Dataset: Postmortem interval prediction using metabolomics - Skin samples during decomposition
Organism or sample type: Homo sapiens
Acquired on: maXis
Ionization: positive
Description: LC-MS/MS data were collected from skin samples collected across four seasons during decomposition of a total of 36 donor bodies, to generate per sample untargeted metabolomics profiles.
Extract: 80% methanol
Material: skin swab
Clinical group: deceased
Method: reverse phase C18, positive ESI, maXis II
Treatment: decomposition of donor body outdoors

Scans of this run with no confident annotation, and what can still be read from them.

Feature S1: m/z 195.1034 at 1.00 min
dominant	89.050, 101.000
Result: Ion formula probably C11H15O3+. This scan alone may not settle the call.

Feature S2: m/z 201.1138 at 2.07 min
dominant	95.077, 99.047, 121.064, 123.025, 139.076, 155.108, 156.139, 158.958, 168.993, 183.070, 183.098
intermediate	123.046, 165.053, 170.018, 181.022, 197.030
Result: Ion formula probably C10H17O4+. This scan alone may not settle the call. Much of the strong signal is not assigned to this ion.

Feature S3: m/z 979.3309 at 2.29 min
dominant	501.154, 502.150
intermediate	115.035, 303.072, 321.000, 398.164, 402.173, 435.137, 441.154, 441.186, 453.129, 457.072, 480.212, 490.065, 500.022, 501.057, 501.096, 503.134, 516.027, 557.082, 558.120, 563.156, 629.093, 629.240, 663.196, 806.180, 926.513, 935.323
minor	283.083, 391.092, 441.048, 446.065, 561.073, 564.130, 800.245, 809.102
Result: [2M+Na]+ of C20H30O13; a weak lead is Kelampayoside A, COc1cc(OC2OC(COC3OCC(O)(CO)C3O)C(O)C(O)C2O)cc(OC)c1OC or something close to it. Another ion of the same compound would help confirm this.
Peaks:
  629.093 C23H26NaO19+
  283.083 C13H15O7+
  115.035 C3H8NaO3+

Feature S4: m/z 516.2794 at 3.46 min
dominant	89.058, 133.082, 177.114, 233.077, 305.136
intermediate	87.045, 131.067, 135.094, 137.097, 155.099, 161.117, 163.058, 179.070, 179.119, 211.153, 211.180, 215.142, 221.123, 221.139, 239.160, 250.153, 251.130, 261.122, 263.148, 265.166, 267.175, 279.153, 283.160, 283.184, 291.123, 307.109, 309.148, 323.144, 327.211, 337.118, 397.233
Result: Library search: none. No confident formula. Low-mass fragments fit 89.058 C4H9O2+, 87.045 C4H7O2+. Possible markers: 89.058 (polyethylene glycol unit).

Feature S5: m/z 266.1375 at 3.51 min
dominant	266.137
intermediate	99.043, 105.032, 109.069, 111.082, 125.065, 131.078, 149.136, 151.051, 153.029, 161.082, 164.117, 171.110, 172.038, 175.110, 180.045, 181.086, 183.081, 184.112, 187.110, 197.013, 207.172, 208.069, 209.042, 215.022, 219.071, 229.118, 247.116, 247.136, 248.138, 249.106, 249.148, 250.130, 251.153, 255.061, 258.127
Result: Ion formula probably C12H21NNaO4+. Another ion of the same compound would help confirm this.

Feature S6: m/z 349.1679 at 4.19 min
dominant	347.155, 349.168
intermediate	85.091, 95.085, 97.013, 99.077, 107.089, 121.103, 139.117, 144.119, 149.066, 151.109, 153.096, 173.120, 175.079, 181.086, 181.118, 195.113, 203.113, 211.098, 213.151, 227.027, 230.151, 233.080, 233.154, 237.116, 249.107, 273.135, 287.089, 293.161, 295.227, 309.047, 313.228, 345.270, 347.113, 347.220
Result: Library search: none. No confident formula. Precursor loses C6H10O4 to 203.113. Low-mass fragments fit 121.103 C9H13+.
